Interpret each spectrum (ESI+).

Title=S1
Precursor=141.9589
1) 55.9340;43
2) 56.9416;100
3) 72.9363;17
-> Likely inorganic or metal-containing ion. Estimated probability 0.80. tR 14.0 min.

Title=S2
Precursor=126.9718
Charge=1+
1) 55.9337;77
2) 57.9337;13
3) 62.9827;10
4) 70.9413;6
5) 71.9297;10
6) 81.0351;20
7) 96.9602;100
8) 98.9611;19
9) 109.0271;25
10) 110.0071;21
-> Best ion formula, uncertain: C3H5Cl2O+. This scan alone may not settle the call. Some main peaks are unassigned, so the spectrum may be mixed. tR 14.0 min.

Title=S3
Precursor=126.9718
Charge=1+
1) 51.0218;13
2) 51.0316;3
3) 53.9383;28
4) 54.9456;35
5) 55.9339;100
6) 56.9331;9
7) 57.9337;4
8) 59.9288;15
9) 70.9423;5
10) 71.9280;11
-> Best ion formula, uncertain: C3H5Cl2O+. This scan alone may not settle the call. Some main peaks are unassigned, so the spectrum may be mixed. tR 14.0 min.

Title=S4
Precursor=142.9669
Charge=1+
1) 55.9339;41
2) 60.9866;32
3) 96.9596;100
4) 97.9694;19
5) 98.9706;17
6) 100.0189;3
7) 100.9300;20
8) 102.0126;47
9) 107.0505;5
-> [M+H]+ of C3H4Cl2O2; a weak lead is Dalapon, CC(Cl)(Cl)C(=O)O or something close to it. Some main peaks are unassigned, so the spectrum may be mixed. tR 14.0 min.

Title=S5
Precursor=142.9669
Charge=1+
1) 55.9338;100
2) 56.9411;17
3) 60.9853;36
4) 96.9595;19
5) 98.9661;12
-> Best ion formula, uncertain: C3H5Cl2O2+. Some main peaks are unassigned, so the spectrum may be mixed. tR 14.0 min.

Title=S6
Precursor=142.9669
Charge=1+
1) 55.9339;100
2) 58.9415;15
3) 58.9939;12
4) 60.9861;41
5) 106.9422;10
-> Likely inorganic or metal-containing ion. Estimated probability 0.80. tR 14.0 min.

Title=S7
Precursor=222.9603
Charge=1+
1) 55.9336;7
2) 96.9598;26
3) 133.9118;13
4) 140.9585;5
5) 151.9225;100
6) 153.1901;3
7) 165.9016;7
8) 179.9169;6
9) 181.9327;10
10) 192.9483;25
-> Likely inorganic or metal-containing ion. Estimated probability 0.80. tR 14.0 min.

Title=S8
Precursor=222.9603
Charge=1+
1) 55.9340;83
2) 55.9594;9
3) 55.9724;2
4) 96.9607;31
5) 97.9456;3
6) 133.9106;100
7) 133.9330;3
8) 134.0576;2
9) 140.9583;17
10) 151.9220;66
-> Likely inorganic or metal-containing ion. Estimated probability 0.80. tR 14.0 min.

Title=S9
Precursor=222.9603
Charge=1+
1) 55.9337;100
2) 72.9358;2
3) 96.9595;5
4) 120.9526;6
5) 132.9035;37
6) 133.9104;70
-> Likely inorganic or metal-containing ion. Estimated probability 0.80. tR 14.0 min.

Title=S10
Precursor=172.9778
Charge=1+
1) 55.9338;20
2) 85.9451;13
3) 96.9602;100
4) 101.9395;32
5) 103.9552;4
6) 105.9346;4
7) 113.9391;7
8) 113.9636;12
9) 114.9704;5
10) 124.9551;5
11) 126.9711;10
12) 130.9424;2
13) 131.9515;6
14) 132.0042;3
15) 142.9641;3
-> Likely inorganic or metal-containing ion. Estimated probability 0.80. tR 14.0 min.

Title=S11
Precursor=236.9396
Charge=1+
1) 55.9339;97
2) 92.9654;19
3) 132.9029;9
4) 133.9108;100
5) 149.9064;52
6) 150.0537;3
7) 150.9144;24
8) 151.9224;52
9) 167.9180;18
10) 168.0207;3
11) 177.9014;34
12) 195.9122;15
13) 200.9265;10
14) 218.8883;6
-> Likely inorganic or metal-containing ion. Estimated probability 0.80. tR 14.0 min.

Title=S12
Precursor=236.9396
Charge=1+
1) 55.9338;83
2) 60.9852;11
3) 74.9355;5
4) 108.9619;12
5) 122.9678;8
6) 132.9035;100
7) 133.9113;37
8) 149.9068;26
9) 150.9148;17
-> Likely inorganic or metal-containing ion. Estimated probability 0.80. tR 14.0 min.

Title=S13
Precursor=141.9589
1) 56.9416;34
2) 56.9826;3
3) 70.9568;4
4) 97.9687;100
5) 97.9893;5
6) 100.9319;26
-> Likely inorganic or metal-containing ion. Estimated probability 0.80. tR 14.0 min.

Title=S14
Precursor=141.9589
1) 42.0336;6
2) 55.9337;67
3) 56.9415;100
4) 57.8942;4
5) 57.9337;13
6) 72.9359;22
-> Likely inorganic or metal-containing ion. Estimated probability 0.80. tR 14.0 min.

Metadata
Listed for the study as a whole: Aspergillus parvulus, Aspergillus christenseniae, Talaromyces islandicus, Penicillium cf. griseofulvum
Acquired on: 6545 Q-TOF LC/MS
Study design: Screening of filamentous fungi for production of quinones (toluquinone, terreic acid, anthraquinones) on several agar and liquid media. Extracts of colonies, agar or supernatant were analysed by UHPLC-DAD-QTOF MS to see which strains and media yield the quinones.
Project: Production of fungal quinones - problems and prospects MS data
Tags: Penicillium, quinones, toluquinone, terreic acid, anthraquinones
